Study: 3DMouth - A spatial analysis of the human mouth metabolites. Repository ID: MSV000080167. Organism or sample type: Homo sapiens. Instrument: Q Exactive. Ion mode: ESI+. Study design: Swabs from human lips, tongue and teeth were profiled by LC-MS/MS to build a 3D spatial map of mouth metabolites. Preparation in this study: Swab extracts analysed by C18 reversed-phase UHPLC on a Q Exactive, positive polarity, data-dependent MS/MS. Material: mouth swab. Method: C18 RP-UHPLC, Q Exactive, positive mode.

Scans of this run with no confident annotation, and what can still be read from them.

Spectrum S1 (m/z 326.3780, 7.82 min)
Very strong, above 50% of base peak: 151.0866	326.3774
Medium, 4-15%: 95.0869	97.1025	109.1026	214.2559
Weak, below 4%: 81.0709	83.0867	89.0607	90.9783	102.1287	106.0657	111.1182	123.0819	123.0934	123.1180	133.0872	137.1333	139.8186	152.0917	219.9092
Best ion formula, uncertain: C22H48N+. The call may need more than this one scan.

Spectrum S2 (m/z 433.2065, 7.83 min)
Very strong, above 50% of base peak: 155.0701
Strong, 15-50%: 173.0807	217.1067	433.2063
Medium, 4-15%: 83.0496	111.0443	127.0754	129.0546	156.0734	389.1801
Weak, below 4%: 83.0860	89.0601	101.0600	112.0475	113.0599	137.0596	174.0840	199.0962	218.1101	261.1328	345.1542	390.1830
[M+H]+ of C20H32O10; best candidate, uncertain: 1,4,7,14,17,20-hexaoxacyclohexacosane-8,13,21,26-tetrone, O=C1CCCCC(=O)OCCOCCOC(=O)CCCCC(=O)OCCOCCO1.
Assigned peaks: 433.2063 precursor; 389.1801 C18H29O9+; 217.1067 C10H17O5+; 173.0807 C8H13O4+; 155.0701 C8H11O3+; 129.0546 C6H9O3+; 127.0754 C7H11O2+; 111.0443 C6H7O2+; 83.0496 C5H7O+
Chance of each structure for C20H32O10 [M+H]+: 0.67 1,4,7,14,17,20-hexaoxacyclohexacosane-8,13,21,26-tetrone, O=C1CCCCC(=O)OCCOCCOC(=O)CCCCC(=O)OCCOCCO1; 0.33 something else

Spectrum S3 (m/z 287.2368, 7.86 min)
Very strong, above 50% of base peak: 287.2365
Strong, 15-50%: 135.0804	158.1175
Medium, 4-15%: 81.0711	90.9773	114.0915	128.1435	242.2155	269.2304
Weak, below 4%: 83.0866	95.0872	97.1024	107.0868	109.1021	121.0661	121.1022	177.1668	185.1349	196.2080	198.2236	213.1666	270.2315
Ion formula C20H31O+; adduct and structure open. This scan alone may not settle the call.

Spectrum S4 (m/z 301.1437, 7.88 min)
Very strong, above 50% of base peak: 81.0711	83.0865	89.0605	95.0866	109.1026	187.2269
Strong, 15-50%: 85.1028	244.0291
Likely formula C16H22O4 ([M+Na]+, ion C16H22NaO4+). This ion alone may not settle the call.
Assigned peaks: 109.1026 C8H13+; 95.0866 C7H11+; 85.1028 C6H13+; 83.0865 C6H11+; 81.0711 C6H9+

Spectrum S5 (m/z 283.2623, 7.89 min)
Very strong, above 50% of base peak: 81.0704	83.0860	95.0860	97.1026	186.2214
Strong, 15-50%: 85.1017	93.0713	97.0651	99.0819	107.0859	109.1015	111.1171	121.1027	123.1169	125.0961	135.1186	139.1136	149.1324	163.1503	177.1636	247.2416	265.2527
Ion formula C18H35O2+; adduct and structure open. This scan alone may not settle the call.
Assigned peaks: 265.2527 C18H33O+; 247.2416 C18H31+; 149.1324 C11H17+; 139.1136 C9H15O+; 135.1186 C10H15+; 125.0961 C8H13O+; 123.1169 C9H15+; 121.1027 C9H13+; 111.1171 C8H15+; 109.1015 C8H13+; 107.0859 C8H11+; 99.0819 C6H11O+; 97.1026 C7H13+; 97.0651 C6H9O+; 95.0860 C7H11+; 93.0713 C7H9+; 85.1017 C6H13+; 83.0860 C6H11+; 81.0704 C6H9+

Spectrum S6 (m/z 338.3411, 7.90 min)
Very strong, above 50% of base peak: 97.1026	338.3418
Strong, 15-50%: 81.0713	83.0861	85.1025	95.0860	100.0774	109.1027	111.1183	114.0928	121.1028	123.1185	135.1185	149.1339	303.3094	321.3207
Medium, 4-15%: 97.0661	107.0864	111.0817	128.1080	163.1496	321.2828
Likely formula C22H43NO ([M+H]+, ion C22H44NO+). Class: Fatty Acyls.
Assigned peaks: 338.3418 precursor; 163.1496 C12H19+; 149.1339 C11H17+; 135.1185 C10H15+; 128.1080 C7H14NO+; 123.1185 C9H15+; 121.1028 C9H13+; 114.0928 C6H12NO+; 111.1183 C8H15+; 111.0817 C7H11O+; 109.1027 C8H13+; 107.0864 C8H11+; 100.0774 C5H10NO+; 97.1026 C7H13+; 97.0661 C6H9O+; 95.0860 C7H11+; 85.1025 C6H13+; 83.0861 C6H11+; 81.0713 C6H9+

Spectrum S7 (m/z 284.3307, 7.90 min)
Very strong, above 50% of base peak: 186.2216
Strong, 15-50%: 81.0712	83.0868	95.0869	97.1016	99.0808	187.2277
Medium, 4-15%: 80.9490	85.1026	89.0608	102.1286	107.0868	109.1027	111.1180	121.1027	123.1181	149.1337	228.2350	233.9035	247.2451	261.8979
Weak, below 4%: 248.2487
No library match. Tentative formulas, best first: C19H42N+ (score 0.74, explains 71%). If C19H42N+: assigned ions: 186.2216 C12H28N+, 111.1180 C8H15+, 102.1286 C6H16N+, 97.1016 C7H13+, 85.1026 C6H13+, 83.0868 C6H11+.

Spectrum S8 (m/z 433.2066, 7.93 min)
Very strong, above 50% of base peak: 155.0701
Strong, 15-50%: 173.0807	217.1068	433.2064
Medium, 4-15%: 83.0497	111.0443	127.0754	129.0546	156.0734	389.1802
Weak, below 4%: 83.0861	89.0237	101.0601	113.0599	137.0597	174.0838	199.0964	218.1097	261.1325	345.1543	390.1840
[M+H]+ of C20H32O10; best candidate, uncertain: 1,4,7,14,17,20-hexaoxacyclohexacosane-8,13,21,26-tetrone, O=C1CCCCC(=O)OCCOCCOC(=O)CCCCC(=O)OCCOCCO1.
Assigned peaks: 433.2064 precursor; 389.1802 C18H29O9+; 217.1068 C10H17O5+; 173.0807 C8H13O4+; 155.0701 C8H11O3+; 129.0546 C6H9O3+; 127.0754 C7H11O2+; 111.0443 C6H7O2+; 83.0497 C5H7O+
Chance of each structure for C20H32O10 [M+H]+: 0.67 1,4,7,14,17,20-hexaoxacyclohexacosane-8,13,21,26-tetrone, O=C1CCCCC(=O)OCCOCCOC(=O)CCCCC(=O)OCCOCCO1; 0.33 something else

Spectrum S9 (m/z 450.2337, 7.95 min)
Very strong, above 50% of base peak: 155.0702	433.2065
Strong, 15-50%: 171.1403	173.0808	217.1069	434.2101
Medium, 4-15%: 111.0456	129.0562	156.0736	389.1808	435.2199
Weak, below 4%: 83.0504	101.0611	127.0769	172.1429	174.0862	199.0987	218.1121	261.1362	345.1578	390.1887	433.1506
[M+NH4]+ of C20H32O10, probably 1,4,7,14,17,20-hexaoxacyclohexacosane-8,13,21,26-tetrone, O=C1CCCCC(=O)OCCOCCOC(=O)CCCCC(=O)OCCOCCO1.
Assigned peaks: 433.2065 C20H33O10+; 389.1808 C18H29O9+; 217.1069 C10H17O5+; 173.0808 C8H13O4+; 155.0702 C8H11O3+; 129.0562 C6H9O3+; 111.0456 C6H7O2+
Chance of each structure for C20H32O10 [M+NH4]+: 0.73 1,4,7,14,17,20-hexaoxacyclohexacosane-8,13,21,26-tetrone, O=C1CCCCC(=O)OCCOCCOC(=O)CCCCC(=O)OCCOCCO1; 0.27 something else

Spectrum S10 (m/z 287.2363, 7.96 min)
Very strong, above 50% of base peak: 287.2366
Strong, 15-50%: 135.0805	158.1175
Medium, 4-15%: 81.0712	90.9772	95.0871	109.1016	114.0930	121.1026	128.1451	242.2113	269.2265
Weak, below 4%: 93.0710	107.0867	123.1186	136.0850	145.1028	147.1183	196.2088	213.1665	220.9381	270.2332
Best ion formula, uncertain: C20H31O+. This scan alone may not settle the call.

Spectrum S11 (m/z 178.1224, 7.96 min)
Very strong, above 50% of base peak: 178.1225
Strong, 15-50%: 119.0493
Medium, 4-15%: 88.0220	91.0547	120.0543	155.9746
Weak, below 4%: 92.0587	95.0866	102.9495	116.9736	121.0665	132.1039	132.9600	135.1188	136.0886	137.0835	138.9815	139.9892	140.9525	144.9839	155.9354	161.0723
Ion formula C11H16NO+; adduct and structure open. This scan alone may not settle the call.
Assigned peaks: 178.1225 precursor; 119.0493 C8H7O+; 91.0547 C7H7+

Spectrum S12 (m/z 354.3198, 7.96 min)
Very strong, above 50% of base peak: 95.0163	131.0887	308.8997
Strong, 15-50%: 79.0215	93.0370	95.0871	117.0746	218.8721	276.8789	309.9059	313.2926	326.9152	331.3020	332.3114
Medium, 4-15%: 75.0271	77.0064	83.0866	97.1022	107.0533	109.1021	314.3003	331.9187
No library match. No confident formula. Low-mass fragments fit 109.1021 C8H13+, 97.1022 C7H13+, 95.0871 C7H11+, 83.0866 C6H11+.

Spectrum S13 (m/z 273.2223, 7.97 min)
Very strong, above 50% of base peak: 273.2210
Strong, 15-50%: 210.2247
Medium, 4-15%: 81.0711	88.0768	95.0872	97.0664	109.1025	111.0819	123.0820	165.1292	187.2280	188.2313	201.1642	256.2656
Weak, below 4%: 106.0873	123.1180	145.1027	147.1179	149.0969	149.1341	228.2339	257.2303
Best ion formula, uncertain: C19H29O+. This scan alone may not settle the call.
Assigned peaks: 273.2210 precursor; 201.1642 C15H21+; 165.1292 C11H17O+; 149.1341 C11H17+; 149.0969 C10H13O+; 147.1179 C11H15+; 145.1027 C11H13+; 123.1180 C9H15+; 123.0820 C8H11O+; 111.0819 C7H11O+; 109.1025 C8H13+; 97.0664 C6H9O+; 95.0872 C7H11+; 81.0711 C6H9+

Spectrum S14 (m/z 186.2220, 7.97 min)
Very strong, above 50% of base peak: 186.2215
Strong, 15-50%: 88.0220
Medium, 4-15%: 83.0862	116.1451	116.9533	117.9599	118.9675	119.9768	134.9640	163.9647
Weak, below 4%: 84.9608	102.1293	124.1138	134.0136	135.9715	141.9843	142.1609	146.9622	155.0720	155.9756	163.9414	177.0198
Best ion formula, uncertain: C12H28N+. This scan alone may not settle the call.

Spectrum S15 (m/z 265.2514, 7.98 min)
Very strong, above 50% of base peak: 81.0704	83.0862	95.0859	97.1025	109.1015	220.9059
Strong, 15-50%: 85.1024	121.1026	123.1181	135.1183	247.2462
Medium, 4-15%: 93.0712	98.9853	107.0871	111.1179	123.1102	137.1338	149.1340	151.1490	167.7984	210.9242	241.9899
Best ion formula, uncertain: C18H33O+. This scan alone may not settle the call.
Assigned peaks: 151.1490 C11H19+; 149.1340 C11H17+; 137.1338 C10H17+; 135.1183 C10H15+; 123.1181 C9H15+; 121.1026 C9H13+; 111.1179 C8H15+; 109.1015 C8H13+; 107.0871 C8H11+; 97.1025 C7H13+; 95.0859 C7H11+; 93.0712 C7H9+; 85.1024 C6H13+; 83.0862 C6H11+; 81.0704 C6H9+

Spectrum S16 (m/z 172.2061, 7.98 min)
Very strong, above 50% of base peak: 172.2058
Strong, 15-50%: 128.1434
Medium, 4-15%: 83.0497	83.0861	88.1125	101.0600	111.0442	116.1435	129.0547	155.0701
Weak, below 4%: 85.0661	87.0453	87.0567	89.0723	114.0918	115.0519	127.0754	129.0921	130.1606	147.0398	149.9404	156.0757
Best ion formula, uncertain: C11H26N+. The call may need more than this one scan.

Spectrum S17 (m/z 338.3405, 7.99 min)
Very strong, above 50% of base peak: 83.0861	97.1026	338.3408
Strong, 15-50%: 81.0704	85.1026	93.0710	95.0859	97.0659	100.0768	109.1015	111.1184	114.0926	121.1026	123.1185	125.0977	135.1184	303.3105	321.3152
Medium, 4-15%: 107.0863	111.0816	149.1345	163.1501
Likely formula C22H43NO ([M+H]+, ion C22H44NO+). Class: Fatty Acyls.
Assigned peaks: 338.3408 precursor; 321.3152 C22H41O+; 163.1501 C12H19+; 135.1184 C10H15+; 125.0977 C8H13O+; 123.1185 C9H15+; 121.1026 C9H13+; 114.0926 C6H12NO+; 111.1184 C8H15+; 111.0816 C7H11O+; 109.1015 C8H13+; 107.0863 C8H11+; 100.0768 C5H10NO+; 97.1026 C7H13+; 97.0659 C6H9O+; 95.0859 C7H11+; 93.0710 C7H9+; 85.1026 C6H13+; 83.0861 C6H11+; 81.0704 C6H9+

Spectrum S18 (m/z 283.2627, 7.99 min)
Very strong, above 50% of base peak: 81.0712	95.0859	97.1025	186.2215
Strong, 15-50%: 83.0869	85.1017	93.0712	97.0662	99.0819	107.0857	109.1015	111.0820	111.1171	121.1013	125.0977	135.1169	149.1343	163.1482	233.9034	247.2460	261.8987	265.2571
Ion formula C18H35O2+; adduct and structure open. This scan alone may not settle the call.
Assigned peaks: 149.1343 C11H17+; 135.1169 C10H15+; 125.0977 C8H13O+; 121.1013 C9H13+; 111.1171 C8H15+; 111.0820 C7H11O+; 109.1015 C8H13+; 107.0857 C8H11+; 99.0819 C6H11O+; 97.1025 C7H13+; 97.0662 C6H9O+; 95.0859 C7H11+; 93.0712 C7H9+; 85.1017 C6H13+; 83.0869 C6H11+; 81.0712 C6H9+

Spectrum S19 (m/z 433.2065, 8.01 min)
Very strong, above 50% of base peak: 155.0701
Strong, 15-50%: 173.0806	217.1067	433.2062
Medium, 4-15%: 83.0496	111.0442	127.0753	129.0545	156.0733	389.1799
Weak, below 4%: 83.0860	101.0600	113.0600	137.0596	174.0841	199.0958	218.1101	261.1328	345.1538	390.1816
[M+H]+ of C20H32O10; best candidate, uncertain: 1,4,7,14,17,20-hexaoxacyclohexacosane-8,13,21,26-tetrone, O=C1CCCCC(=O)OCCOCCOC(=O)CCCCC(=O)OCCOCCO1.
Assigned peaks: 433.2062 precursor; 389.1799 C18H29O9+; 217.1067 C10H17O5+; 173.0806 C8H13O4+; 155.0701 C8H11O3+; 129.0545 C6H9O3+; 127.0753 C7H11O2+; 111.0442 C6H7O2+; 83.0496 C5H7O+
Chance of each structure for C20H32O10 [M+H]+: 0.67 1,4,7,14,17,20-hexaoxacyclohexacosane-8,13,21,26-tetrone, O=C1CCCCC(=O)OCCOCCOC(=O)CCCCC(=O)OCCOCCO1; 0.33 something else

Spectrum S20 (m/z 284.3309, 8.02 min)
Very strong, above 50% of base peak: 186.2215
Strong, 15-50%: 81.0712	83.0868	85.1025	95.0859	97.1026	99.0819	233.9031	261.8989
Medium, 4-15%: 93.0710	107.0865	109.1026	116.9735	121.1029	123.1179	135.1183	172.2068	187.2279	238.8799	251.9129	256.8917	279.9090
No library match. Tentative formulas, best first: C19H42N+ (score 0.71, explains 66%). If C19H42N+: peaks explained: 186.2215 C12H28N+, 172.2068 C11H26N+, 97.1026 C7H13+, 85.1025 C6H13+, 83.0868 C6H11+.

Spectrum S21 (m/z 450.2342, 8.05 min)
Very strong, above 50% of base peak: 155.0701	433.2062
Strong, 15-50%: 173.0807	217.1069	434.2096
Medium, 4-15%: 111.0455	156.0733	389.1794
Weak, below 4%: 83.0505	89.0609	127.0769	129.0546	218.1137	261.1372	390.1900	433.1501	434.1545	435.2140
[M+NH4]+ of C20H32O10, probably 1,4,7,14,17,20-hexaoxacyclohexacosane-8,13,21,26-tetrone, O=C1CCCCC(=O)OCCOCCOC(=O)CCCCC(=O)OCCOCCO1.
Assigned peaks: 433.2062 C20H33O10+; 389.1794 C18H29O9+; 217.1069 C10H17O5+; 173.0807 C8H13O4+; 155.0701 C8H11O3+; 111.0455 C6H7O2+
Chance of each structure for C20H32O10 [M+NH4]+: 0.74 1,4,7,14,17,20-hexaoxacyclohexacosane-8,13,21,26-tetrone, O=C1CCCCC(=O)OCCOCCOC(=O)CCCCC(=O)OCCOCCO1; 0.26 something else

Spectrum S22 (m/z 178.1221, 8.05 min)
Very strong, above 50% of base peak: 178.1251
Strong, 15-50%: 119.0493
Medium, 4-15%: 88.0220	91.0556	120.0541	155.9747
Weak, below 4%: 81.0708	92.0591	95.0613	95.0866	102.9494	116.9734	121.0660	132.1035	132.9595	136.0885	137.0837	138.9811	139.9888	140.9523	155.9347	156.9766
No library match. Tentative formulas, best first: C11H16NO+ (score 0.76, explains 48%). If right, neutral C11H15NO, [M+H]+. If C11H16NO+: main product ions: 121.0660 C8H9O+, 119.0493 C8H7O+, 91.0556 C7H7+. Losses from the precursor: C3H9N to 119.0493.
